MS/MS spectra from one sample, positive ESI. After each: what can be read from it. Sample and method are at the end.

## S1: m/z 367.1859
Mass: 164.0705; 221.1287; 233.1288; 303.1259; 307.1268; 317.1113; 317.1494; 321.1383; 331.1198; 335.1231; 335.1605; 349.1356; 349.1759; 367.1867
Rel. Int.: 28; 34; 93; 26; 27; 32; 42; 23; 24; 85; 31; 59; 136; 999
Best ion formula, uncertain: C18H27N2O6+. This scan alone may not settle the call. It comes off at 267 s.

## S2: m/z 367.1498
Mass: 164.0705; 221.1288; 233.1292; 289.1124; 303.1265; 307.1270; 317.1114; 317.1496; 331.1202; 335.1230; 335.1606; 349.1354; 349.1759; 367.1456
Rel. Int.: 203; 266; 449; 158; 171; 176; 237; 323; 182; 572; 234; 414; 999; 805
Best ion formula, uncertain: C17H23N2O7+. The call may need more than this one scan. It comes off at 268 s.

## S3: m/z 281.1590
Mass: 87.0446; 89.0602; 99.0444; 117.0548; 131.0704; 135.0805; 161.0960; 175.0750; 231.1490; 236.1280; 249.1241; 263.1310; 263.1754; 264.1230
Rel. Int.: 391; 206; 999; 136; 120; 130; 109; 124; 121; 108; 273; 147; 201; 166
assignment: C4H7O2+ (loss of C8H18O5); C4H9O2+ (loss of C8H16O5); C5H7O2+ (loss of C7H18O5); C5H9O3+ (loss of C7H16O4); C6H11O3+ (loss of C6H14O4); C9H11O+ (loss of C3H14O6); C11H13O+ (loss of CH12O6); -; -; -; -; -; -; -
Best ion formula, uncertain: C12H25O7+. This ion alone may not settle the call. (p = 0.61). It comes off at 268 s.

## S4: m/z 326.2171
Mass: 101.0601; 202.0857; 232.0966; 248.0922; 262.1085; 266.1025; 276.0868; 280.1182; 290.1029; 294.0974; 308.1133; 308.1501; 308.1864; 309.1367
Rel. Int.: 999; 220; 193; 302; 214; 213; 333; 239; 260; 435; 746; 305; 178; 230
Small ions: 101.0601 C5H9O2+. No confident formula. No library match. It comes off at 268 s.

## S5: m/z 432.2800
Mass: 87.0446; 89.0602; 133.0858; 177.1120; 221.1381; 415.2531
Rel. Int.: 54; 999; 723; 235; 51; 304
assignment: C4H7O2+; C4H9O2+ (*CCOCCO); C6H13O3+ (*CCOCCOCCO); C8H17O4+ (*CCOCCOCCOCCO); C10H21O5+ (*CCOCCOCCOCCOCCO); -
[M+NH4]+ of C18H38O10, probably Nonaethylene glycol, OCCOCCOCCOCCOCCOCCOCCOCCOCCO. Likely class: Organooxygen compounds. (p = 0.88). It comes off at 269 s.
Possible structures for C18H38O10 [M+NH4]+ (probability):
- Nonaethylene glycol, OCCOCCOCCOCCOCCOCCOCCOCCOCCO 0.88
- none of these 0.12

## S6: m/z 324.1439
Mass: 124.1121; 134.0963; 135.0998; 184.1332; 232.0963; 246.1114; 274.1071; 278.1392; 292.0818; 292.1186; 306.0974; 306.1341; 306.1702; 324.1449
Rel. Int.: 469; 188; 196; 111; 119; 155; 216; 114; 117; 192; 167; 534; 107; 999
assignment: C8H14N+; C9H12N+ (loss of C7H10O6); -; C10H18NO2+ (loss of C6H4O4); -; -; C15H16NO4+ (loss of CH6O2); C15H20NO4+ (loss of CH2O2); -; C15H18NO5+ (loss of CH4O); -; C16H20NO5+ (loss of H2O); -; C16H22NO6+ precursor
C16H22NO6+; most likely C16H21NO6 as [M+H]+. No structure assigned. (p = 0.78). It comes off at 270 s.

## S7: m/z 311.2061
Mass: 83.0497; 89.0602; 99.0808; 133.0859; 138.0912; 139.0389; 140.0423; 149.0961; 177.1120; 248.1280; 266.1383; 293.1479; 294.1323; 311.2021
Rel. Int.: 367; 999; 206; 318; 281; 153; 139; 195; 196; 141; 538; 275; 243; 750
Small ions: 138.0912 C8H12NO+, 133.0859 C6H13O3+, 99.0808 C6H11O+, 89.0602 C4H9O2+, 83.0497 C5H7O+. Possible markers: 133.0859 (polyethylene glycol unit), 89.0602 (polyethylene glycol unit). No confident formula. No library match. It comes off at 271 s.

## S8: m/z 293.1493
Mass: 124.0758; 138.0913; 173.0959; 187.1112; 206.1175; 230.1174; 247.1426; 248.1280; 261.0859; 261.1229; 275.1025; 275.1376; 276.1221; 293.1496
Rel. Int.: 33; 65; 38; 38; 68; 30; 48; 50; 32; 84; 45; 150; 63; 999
assignment: C7H10NO+ (loss of C8H11NO3); C8H12NO+ (loss of C7H9NO3); C12H13O+ (loss of C3H8N2O3); C13H15O+ (loss of C2H6N2O3); C12H16NO2+ (loss of C3H5NO2); C14H16NO2+ (loss of CH5NO2); -; C14H18NO3+ (loss of CH3NO); -; -; -; -; -; C15H21N2O4+ precursor
C15H21N2O4+; most likely C15H20N2O4 as [M+H]+. No structure assigned. (p = 0.79). It comes off at 271 s.
Possible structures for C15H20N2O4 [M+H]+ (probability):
- Bripiodionen, CC(C)C1OC(=C2C(=O)C(CC(N)=O)N=C2O)C=CC1C 0.08
- Fusarochromanone, CC1(C)CC(=O)c2c(ccc(C(=O)CC(N)CO)c2N)O1 0.06
- none of these 0.86

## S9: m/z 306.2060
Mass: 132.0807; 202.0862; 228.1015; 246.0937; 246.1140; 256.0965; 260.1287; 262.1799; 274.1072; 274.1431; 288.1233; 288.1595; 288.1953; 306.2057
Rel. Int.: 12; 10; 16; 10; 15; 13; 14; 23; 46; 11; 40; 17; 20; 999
Best ion formula, uncertain: C18H28NO3+. It comes off at 272 s.

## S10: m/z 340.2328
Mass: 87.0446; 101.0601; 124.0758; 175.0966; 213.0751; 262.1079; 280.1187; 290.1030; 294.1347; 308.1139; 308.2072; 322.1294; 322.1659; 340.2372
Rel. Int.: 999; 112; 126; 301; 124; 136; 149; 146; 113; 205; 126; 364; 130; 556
Mass differences fit CH4O to 308.2072. Small ions: 124.0758 C7H10NO+, 101.0601 C5H9O2+, 87.0446 C4H7O2+. No confident formula. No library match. It comes off at 275 s.

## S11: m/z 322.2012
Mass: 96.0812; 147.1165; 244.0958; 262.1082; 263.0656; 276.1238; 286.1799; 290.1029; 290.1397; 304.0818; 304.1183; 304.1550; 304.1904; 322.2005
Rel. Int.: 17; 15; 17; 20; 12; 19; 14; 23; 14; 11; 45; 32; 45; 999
Best ion formula, uncertain: C18H28NO4+. It comes off at 275 s.

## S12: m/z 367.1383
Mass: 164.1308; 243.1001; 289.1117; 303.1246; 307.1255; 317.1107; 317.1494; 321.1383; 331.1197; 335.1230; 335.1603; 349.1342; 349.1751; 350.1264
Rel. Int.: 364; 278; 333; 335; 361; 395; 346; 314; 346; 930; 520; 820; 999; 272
Best ion formula, uncertain: C18H23O8+. This ion alone may not settle the call. It comes off at 275 s.

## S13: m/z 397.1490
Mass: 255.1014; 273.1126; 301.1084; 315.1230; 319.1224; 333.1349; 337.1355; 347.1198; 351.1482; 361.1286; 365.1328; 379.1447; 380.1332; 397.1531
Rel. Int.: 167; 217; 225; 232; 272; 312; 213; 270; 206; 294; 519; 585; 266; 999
Mass differences fit 2 H2O to 361.1286, CH2O2 + H2O to 333.1349. No confident formula. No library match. It comes off at 276 s.

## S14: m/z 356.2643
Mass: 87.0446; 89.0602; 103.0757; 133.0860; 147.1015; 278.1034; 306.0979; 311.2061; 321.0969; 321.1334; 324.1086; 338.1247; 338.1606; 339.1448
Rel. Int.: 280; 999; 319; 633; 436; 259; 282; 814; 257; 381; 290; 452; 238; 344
C16H38NO7+; most likely C16H34O7 as [M+NH4]+. No structure assigned. It comes off at 277 s.

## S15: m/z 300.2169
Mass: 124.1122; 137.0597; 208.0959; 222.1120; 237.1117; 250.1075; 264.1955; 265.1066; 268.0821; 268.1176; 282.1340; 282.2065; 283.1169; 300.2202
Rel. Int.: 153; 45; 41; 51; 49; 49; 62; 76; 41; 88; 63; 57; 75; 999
Mass differences fit H2O to 282.2065, 2 H2O to 264.1955. Small ions: 124.1122 C8H14N+. No confident formula. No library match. It comes off at 281 s.

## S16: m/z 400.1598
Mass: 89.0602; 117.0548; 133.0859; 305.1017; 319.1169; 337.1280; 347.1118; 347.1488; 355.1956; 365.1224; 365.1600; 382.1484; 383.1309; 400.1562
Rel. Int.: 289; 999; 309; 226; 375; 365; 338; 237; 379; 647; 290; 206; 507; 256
C18H26NO9+; most likely C18H22O9 as [M+NH4]+. No structure assigned. It comes off at 281 s.

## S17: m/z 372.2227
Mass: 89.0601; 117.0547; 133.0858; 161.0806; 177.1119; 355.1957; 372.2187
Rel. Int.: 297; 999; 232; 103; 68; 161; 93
assignment: C4H9O2+ (*CCOCCO); C5H9O3+; C6H13O3+ (*CCOCCOCCO); C7H13O4+; C8H17O4+ (*CCOCCOCCOCCO); -; -
[M+NH4]+ of C15H30O9, probably COC(=O)COCCOCCOCCOCCOCCOCCO. Likely class: Carboxylic acids and derivatives. (p = 0.73). It comes off at 282 s.
Possible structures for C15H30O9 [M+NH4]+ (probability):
- COC(=O)COCCOCCOCCOCCOCCOCCO 0.73
- O=C(O)CCOCCOCCOCCOCCOCCOCCO 0.05
- none of these 0.22

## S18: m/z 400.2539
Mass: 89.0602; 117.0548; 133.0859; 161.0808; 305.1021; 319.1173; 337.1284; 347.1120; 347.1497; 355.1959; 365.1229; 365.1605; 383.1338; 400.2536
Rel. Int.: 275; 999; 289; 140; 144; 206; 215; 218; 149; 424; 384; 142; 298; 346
C17H38NO9+; most likely C17H34O9 as [M+NH4]+. No structure assigned. It comes off at 283 s.

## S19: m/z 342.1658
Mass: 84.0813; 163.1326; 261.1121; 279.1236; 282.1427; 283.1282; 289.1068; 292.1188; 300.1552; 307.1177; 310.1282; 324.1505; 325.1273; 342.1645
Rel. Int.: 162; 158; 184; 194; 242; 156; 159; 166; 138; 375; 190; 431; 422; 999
Mass differences fit C2H2O to 300.1552. Small ions: 84.0813 C5H10N+. Possible markers: 84.0813 (lysine or pipecolate immonium). No confident formula. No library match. It comes off at 283 s.

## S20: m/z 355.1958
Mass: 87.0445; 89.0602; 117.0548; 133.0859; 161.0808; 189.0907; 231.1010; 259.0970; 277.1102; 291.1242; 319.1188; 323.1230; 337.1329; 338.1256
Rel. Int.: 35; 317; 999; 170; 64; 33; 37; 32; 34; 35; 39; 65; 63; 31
assignment: -; C4H9O2+; C5H9O3+; C6H13O3+; C7H13O4+ (loss of C8H18O5); -; -; -; -; -; -; -; -; -
[M+H]+ of C15H30O9; a weak lead is COC(=O)COCCOCCOCCOCCOCCOCCO or something close to it. Likely class: Carboxylic acids and derivatives. (p = 0.51). It comes off at 284 s.
Possible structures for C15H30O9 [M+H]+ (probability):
- COC(=O)COCCOCCOCCOCCOCCOCCO 0.27
- none of these 0.73

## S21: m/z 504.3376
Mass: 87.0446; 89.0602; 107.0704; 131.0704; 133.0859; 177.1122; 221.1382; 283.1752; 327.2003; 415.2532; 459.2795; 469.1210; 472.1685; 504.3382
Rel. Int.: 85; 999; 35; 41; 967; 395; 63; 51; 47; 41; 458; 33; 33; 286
assignment: C4H7O2+; C4H9O2+; -; C6H11O3+; C6H13O3+; C8H17O4+; C10H21O5+; C12H27O7+; -; -; -; -; -; C22H50NO11+ precursor
[M+NH4]+ of C22H46O11; a weak lead is OCCOCCOCCOCCOCCCCOCCOCCOCCOCCOCCO or something close to it. Likely class: Organooxygen compounds. (p = 0.52). It comes off at 284 s.
Possible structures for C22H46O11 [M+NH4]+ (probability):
- CCOCCOCCOCCOCCOCCOCCOCCOCCOCCOCCO 0.30
- OCCOCCOCCOCCOCCCCOCCOCCOCCOCCOCCO 0.03
- none of these 0.67

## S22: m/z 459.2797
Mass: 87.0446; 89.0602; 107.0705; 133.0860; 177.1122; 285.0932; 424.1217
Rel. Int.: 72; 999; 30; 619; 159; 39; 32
assignment: C4H7O2+; C4H9O2+ (*CCOCCO); -; C6H13O3+ (*CCOCCOCCO); C8H17O4+ (*CCOCCOCCOCCO); -; -
[M+H]+ of C20H42O11, probably decaethylene glycol, OCCOCCOCCOCCOCCOCCOCCOCCOCCOCCO. Likely class: Organooxygen compounds. (p = 0.88). It comes off at 285 s.
Possible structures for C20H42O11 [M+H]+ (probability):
- decaethylene glycol, OCCOCCOCCOCCOCCOCCOCCOCCOCCOCCO 0.88
- none of these 0.12

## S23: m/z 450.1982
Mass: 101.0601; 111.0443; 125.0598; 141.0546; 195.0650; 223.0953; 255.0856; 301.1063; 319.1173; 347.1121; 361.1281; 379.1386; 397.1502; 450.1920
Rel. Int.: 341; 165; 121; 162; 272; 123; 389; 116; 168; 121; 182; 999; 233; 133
Small ions: 141.0546 C7H9O3+, 125.0598 C7H9O2+, 111.0443 C6H7O2+, 101.0601 C5H9O2+. No confident formula. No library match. It comes off at 286 s.

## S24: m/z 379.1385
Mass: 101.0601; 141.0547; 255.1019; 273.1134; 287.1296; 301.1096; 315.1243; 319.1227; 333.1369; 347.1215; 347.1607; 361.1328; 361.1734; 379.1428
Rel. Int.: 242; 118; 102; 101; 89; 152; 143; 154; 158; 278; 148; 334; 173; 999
Mass differences fit CH2O2 + H2O to 315.1243. Small ions: 141.0547 C7H9O3+, 101.0601 C5H9O2+. No confident formula. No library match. It comes off at 287 s.

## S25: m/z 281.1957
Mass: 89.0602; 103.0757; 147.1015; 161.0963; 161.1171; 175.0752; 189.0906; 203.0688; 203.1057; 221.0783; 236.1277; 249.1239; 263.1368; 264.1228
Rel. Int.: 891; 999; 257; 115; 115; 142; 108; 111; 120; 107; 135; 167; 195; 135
Formula candidates: C13H29O6+, score 0.57. If right, neutral C13H28O6, [M+H]+. Assuming C13H29O6+: assigned ions: 161.1171 C8H17O3+, 147.1015 C7H15O3+, 103.0757 C5H11O2+, 89.0602 C4H9O2+. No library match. It comes off at 289 s.

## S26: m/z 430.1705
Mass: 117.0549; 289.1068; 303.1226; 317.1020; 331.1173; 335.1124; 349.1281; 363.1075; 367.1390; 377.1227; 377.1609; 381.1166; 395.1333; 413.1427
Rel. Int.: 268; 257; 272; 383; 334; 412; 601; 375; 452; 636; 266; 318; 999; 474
assignment: C5H9O3+; C16H17O5+ (loss of C3H11NO5); C17H19O5+ (loss of C2H9NO5); C17H17O6+ (loss of C2H11NO4); -; C17H19O7+ (loss of C2H9NO3); C18H21O7+ (loss of CH7NO3); C18H19O8+ (loss of CH9NO2); C18H23O8+ (loss of CH5NO2); -; -; -; -; -
C19H28NO10+; most likely C19H24O10 as [M+NH4]+. No structure assigned. (p = 0.98). It comes off at 290 s.

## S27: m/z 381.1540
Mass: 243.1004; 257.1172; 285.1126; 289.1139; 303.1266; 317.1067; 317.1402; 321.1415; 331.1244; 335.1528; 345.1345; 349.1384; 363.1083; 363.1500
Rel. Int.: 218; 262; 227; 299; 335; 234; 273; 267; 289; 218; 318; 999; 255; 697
Mass differences fit 2 H2O to 345.1345. No confident formula. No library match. It comes off at 291 s.

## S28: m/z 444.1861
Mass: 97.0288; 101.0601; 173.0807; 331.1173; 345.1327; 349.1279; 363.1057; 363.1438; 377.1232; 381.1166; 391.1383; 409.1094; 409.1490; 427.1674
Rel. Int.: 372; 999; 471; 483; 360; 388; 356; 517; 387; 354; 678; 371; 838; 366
Mass differences fit H2O + NH3 to 409.1490. Small ions: 101.0601 C5H9O2+, 97.0288 C5H5O2+. No confident formula. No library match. It comes off at 292 s.

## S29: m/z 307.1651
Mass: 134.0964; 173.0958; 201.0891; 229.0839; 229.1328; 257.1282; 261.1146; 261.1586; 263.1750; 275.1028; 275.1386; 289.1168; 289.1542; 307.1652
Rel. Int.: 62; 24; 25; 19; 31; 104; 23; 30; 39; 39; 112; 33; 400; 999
C16H23N2O4+; most likely C16H22N2O4 as [M+H]+. No structure assigned. It comes off at 292 s.

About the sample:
Study organism: Microbiota
Instrument: Q Exactive
Method: Q Exactive
Material: coral reef dissolved organic matter
Title: 190325 TX CU18 MCSMAC MeOH H20 FA
